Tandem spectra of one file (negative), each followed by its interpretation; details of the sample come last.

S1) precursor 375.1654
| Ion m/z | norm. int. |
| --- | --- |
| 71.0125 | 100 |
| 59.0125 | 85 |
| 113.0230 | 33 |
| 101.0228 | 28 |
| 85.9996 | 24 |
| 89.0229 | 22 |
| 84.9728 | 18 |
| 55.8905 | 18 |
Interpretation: Likely formula C16H26O7 ([M+HCOO]-, ion C17H27O9-).

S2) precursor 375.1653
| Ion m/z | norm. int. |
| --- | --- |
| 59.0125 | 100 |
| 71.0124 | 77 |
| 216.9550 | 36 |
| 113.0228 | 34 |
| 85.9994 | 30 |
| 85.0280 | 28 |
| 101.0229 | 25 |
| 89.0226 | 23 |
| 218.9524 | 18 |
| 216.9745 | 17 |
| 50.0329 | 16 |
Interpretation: Composition C17H27O9-; not identified further.

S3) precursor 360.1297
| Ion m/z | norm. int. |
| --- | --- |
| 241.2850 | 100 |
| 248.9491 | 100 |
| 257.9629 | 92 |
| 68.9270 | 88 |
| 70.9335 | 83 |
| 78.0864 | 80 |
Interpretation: Composition C15H22NO9-; not identified further. A better scan would help confirm this. Much of the strong signal is not assigned to this ion.

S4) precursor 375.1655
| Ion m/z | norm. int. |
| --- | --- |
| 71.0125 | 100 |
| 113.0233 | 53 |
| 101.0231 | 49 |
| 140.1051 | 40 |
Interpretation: Composition C17H27O9-; not identified further. A better scan would help confirm this.

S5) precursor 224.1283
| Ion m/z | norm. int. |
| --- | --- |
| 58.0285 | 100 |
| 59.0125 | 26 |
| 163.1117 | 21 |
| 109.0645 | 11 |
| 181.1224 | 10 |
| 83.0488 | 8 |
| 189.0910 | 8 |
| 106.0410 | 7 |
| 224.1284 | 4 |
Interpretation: Best ion formula, uncertain: C12H18NO3-.

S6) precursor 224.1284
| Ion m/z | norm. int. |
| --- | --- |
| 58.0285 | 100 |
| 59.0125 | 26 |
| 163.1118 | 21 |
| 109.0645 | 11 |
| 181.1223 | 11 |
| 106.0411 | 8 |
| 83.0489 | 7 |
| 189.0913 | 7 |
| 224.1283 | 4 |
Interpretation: Best ion formula, uncertain: C12H18NO3-.

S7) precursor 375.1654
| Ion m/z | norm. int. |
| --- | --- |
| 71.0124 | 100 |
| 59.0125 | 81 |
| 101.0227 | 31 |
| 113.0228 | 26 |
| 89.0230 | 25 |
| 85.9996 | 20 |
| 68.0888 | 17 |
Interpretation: Likely formula C16H26O7 ([M+HCOO]-, ion C17H27O9-).

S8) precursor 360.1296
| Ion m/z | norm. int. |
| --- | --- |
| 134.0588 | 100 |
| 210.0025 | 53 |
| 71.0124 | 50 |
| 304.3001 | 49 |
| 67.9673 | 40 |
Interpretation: Likely formula C14H21NO7 ([M+HCOO]-, ion C15H22NO9-). A better scan would help confirm this. Confidence 0.91.
Ranked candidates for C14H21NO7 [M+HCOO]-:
  N#CC=C1CCC(O)CC1OC1OC(CO)C(O)C(O)C1O (23%)
  N#CC=C1CCC(OC2OC(CO)C(O)C(O)C2O)CC1O (in silico) (3%)
  none of these (74%)

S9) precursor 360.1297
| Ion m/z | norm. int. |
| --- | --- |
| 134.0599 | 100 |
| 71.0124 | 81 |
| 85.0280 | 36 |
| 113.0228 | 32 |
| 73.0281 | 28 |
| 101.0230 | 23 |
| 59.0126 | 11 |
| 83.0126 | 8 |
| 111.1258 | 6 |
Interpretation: Likely formula C14H21NO7 ([M+HCOO]-, ion C15H22NO9-).

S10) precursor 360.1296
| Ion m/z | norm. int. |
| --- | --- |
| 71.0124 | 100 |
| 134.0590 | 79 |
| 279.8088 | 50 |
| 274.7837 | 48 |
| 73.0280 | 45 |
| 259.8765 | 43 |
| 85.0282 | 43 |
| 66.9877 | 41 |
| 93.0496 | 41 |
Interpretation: Composition C15H22NO9-; not identified further. A better scan would help confirm this. Much of the strong signal is not assigned to this ion.

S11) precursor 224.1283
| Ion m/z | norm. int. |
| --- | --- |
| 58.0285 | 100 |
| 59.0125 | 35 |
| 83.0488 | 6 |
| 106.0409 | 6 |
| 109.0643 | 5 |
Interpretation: Best ion formula, uncertain: C12H18NO3-. A better scan would help confirm this.

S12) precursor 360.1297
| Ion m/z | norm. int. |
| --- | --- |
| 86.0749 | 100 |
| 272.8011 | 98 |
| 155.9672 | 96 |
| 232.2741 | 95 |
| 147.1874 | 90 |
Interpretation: Composition C15H22NO9-; not identified further. A better scan would help confirm this. Much of the strong signal is not assigned to this ion.

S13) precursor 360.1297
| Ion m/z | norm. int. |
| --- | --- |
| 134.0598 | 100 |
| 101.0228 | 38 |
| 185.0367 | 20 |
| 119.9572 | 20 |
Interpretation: Composition C15H22NO9-; not identified further. A better scan would help confirm this.

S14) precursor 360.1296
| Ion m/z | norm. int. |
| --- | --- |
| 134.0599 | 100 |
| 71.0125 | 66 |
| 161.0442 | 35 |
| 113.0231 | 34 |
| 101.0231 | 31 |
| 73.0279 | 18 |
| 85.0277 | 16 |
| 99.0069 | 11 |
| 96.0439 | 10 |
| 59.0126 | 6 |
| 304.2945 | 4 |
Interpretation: Likely formula C14H21NO7 ([M+HCOO]-, ion C15H22NO9-).

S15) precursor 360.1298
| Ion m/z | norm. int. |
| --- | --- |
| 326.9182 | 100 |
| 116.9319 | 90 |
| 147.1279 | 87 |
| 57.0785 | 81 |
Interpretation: Composition C15H22NO9-; not identified further. A better scan would help confirm this. Much of the strong signal is not assigned to this ion.

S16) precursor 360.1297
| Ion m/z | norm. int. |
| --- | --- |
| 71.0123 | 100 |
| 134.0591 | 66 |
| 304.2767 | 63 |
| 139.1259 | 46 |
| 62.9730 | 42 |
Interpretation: Composition C15H22NO9-; not identified further. A better scan would help confirm this. Much of the strong signal is not assigned to this ion.

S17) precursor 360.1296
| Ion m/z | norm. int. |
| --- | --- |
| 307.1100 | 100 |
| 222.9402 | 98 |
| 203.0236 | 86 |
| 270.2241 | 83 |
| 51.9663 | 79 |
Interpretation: Composition C15H22NO9-; not identified further. A better scan would help confirm this. Much of the strong signal is not assigned to this ion.

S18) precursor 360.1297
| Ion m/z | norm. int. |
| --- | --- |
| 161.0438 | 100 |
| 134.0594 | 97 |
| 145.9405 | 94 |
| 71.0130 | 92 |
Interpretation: Composition C15H22NO9-; not identified further. A better scan would help confirm this. Much of the strong signal is not assigned to this ion.

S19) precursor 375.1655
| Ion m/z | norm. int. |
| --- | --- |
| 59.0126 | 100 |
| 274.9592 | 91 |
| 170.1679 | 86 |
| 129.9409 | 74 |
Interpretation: Composition C17H27O9-; not identified further. A better scan would help confirm this.
